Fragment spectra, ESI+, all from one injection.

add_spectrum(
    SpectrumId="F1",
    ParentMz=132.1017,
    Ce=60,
    peaks={56.0497: 1, 57.0575: 2, 58.0653: 1, 69.0699: (25, "C5H9+ (loss of CH5NO2)"), 86.0681: 2, 86.0965: (100, "C5H12N+ (loss of CH2O2)"), 90.0550: 1, 132.1019: (1, "C6H14NO2+ (precursor)")}
)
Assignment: Tentatively Isoleucine, CCC(C)C(N)C(=O)O or a related isomer (C6H13NO2, [M+H]+). Likely class: Carboxylic acids and derivatives. Retention 55 s.
Possible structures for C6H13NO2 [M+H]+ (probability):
  Isoleucine, CCC(C)C(N)C(=O)O: 53%
  Leucine, CC(C)CC(N)C(=O)O: 9%
  Norleucine, CCCCC(N)C(=O)O: 3%
  other: 35%

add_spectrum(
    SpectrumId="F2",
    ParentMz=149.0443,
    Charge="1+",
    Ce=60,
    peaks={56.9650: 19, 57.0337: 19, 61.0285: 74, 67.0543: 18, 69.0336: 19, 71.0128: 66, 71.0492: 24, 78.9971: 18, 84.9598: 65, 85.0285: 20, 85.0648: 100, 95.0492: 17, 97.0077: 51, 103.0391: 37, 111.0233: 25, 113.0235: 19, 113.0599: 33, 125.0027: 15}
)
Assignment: C5H9O5+; most likely C5H8O5 as [M+H]+. No structure assigned. The spectrum may be mixed. Retention 56 s.

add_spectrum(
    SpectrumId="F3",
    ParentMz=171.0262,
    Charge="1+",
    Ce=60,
    peaks={55.0180: (18, "C3H3O+ (loss of C2H5NaO4)"), 55.0544: 24, 57.0336: (12, "C3H5O+ (loss of C2H3NaO4)"), 69.0335: (62, "C4H5O+ (loss of CH3NaO4)"), 71.0491: 14, 79.0541: 24, 81.0335: 42, 83.0492: 38, 85.0285: (20, "C4H5O2+ (loss of CH3NaO3)"), 97.0651: 15, 109.0287: 18, 111.0443: 35, 125.0598: 15, 127.0394: 12, 128.9866: 17, 143.0024: 13, 168.1397: 10, 171.0269: (100, "C5H8NaO5+ (precursor)")}
)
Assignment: Tentative composition C5H8NaO5+. This scan alone may not settle the call. Retention 57 s.
Possible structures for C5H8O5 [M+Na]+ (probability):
  Xylono-1,5-lactone, O=C1OCC(O)C(O)C1O: 9%
  Ribono-1,4-lactone, O=C1OC(CO)C(O)C1O: 6%
  2-Hydroxyglutaric acid, O=C(O)CCC(O)C(=O)O: 3%
  other: 82%

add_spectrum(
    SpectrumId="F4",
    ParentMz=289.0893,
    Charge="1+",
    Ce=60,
    peaks={55.0545: (22, "C4H7+"), 69.0335: (14, "C4H5O+"), 71.0493: (14, "C4H7O+"), 73.0649: (31, "C4H9O+"), 81.0337: (11, "C5H5O+"), 82.9470: 6, 85.0285: (9, "C4H5O2+"), 97.0287: (12, "C5H5O2+ (loss of C5H13NaO6)"), 127.0372: (20, "C4H8NaO3+ (loss of C6H10O5)"), 136.9942: 25, 152.9890: 30, 155.0046: 11, 170.9995: 19, 180.9843: 6, 185.0430: (6, "C6H10NaO5+ (loss of C4H8O3)"), 198.9946: 47, 203.0521: (7, "C6H12NaO6+ (loss of C4H6O2)"), 289.0899: (100, "C10H18NaO8+ (precursor)")}
)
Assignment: C10H18NaO8+; most likely C10H18O8 as [M+Na]+. No structure assigned. This scan alone may not settle the call. Retention 58 s.

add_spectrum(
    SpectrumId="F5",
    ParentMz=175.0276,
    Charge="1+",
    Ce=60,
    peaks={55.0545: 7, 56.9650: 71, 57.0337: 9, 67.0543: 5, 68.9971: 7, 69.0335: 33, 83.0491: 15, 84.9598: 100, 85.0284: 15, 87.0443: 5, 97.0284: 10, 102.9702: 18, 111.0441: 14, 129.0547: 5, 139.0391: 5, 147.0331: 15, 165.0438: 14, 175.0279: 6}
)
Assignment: Losses from the precursor: CO to 147.0331. Fragments with one fitting formula: 111.0441 C6H7O2+, 97.0284 C5H5O2+, 87.0443 C4H7O2+, 85.0284 C4H5O2+, 83.0491 C5H7O+, 69.0335 C4H5O+, 57.0337 C3H5O+, 55.0545 C4H7+. Retention 58 s.

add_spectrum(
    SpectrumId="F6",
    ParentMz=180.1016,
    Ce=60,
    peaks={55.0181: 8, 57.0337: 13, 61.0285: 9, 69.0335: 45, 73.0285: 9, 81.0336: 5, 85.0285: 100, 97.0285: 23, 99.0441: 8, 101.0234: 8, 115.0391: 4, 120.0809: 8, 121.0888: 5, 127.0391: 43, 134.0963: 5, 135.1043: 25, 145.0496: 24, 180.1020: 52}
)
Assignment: Fragments with one fitting formula: 120.0809 C8H10N+, 99.0441 C5H7O2+, 97.0285 C5H5O2+, 85.0285 C4H5O2+, 73.0285 C3H5O2+, 69.0335 C4H5O+, 61.0285 C2H5O2+, 57.0337 C3H5O+, 55.0181 C3H3O+. The spectrum may be mixed. Retention 51 s.

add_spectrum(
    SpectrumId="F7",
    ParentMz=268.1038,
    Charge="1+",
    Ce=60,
    peaks={94.0401: 2, 119.0353: (8, "C5H3N4+ (loss of C5H11NO4)"), 136.0619: (100, "C5H6N5+ protonated adenine"), 137.0459: 3, 268.1042: (1, "C10H14N5O4+ (precursor)")}
)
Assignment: Likely Adenosine, Nc1ncnc2c1ncn2C1OC(CO)C(O)C1O (C10H13N5O4, [M+H]+). Likely class: Purine nucleosides. Retention 52 s.
Possible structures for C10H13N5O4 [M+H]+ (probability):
  Adenosine, Nc1ncnc2c1ncn2C1OC(CO)C(O)C1O: 84%
  other: 16%

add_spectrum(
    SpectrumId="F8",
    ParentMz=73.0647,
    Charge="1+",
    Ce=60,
    peaks={53.0025: 1, 53.0388: 6, 55.0181: 9, 55.0545: (100, "C4H7+ (loss of H2O)"), 58.0415: 11, 73.0649: (69, "C4H9O+ (precursor)")}
)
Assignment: C4H9O+; most likely C4H8O as [M+H]+. No structure assigned. Likely class: Organooxygen compounds. Retention 50 s.
Possible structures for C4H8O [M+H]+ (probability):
  Butanone, CCC(C)=O: 29%
  2-methylpropanal, CC(C)C=O: 11%
  other: 60%

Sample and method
Species: Cormus domestica
Mass spectrometer: Thermo Q Exactive Orbitrap
Material: fruit
Method: positive mode, data-dependent top5 MS2
Extract: ethanol:water 4:1
Time: T2 (ripening stage 2)
Sample: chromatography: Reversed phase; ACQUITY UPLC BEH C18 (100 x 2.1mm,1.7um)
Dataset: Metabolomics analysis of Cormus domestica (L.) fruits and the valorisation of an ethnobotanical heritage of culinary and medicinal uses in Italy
